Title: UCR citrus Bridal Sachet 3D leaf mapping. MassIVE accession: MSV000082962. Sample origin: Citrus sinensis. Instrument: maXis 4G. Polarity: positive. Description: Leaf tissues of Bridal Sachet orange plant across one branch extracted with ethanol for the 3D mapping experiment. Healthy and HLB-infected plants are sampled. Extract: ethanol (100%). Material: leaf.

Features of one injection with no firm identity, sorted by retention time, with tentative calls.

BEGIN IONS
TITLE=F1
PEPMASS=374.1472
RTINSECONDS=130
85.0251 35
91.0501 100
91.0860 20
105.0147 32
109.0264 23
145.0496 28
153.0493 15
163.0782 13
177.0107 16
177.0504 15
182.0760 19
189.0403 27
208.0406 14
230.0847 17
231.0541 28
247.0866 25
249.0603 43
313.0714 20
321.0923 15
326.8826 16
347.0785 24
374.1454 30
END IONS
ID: Best ion formula, uncertain: C16H24NO9+. A better scan would help confirm this. Some main peaks are unassigned, so the spectrum may be mixed.

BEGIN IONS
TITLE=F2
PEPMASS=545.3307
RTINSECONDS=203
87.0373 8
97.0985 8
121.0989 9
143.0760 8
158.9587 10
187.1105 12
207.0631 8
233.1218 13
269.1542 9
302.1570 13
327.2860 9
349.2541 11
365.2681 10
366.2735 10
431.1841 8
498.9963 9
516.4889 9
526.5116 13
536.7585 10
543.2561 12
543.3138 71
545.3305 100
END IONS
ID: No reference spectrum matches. Formula: undetermined. Losses from the precursor: C6H12O6 to 365.2681.

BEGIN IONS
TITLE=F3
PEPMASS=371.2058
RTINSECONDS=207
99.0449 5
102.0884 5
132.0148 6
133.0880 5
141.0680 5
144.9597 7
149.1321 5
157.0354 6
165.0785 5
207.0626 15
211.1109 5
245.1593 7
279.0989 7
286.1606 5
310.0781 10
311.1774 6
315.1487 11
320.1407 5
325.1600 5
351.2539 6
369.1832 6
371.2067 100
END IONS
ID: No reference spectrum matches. Formula: undetermined. Fragments with one fitting formula: 149.1321 C11H17+, 99.0449 C5H7O2+.

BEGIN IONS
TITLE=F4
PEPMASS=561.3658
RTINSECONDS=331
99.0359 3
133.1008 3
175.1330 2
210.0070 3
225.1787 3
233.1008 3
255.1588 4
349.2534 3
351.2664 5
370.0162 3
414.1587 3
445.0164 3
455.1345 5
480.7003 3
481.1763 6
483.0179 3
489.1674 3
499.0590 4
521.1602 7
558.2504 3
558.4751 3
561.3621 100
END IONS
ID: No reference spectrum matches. Formula: undetermined. Fragments with one fitting formula: 133.1008 C10H13+.

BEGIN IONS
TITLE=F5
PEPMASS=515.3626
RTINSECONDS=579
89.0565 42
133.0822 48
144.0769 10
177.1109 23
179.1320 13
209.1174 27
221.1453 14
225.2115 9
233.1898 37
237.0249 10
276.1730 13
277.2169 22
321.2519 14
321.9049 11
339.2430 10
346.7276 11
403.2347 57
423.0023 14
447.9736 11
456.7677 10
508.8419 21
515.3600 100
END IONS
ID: Best ion formula, uncertain: C28H51O8+. A better scan would help confirm this.

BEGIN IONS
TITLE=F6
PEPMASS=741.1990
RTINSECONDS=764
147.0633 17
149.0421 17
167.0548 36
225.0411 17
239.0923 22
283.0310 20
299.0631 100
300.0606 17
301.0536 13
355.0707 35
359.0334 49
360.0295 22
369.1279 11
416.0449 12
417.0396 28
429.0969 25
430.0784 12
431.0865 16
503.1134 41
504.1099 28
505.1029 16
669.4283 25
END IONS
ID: Likely siloxane background ion. A better scan would help confirm this. (p = 0.93)
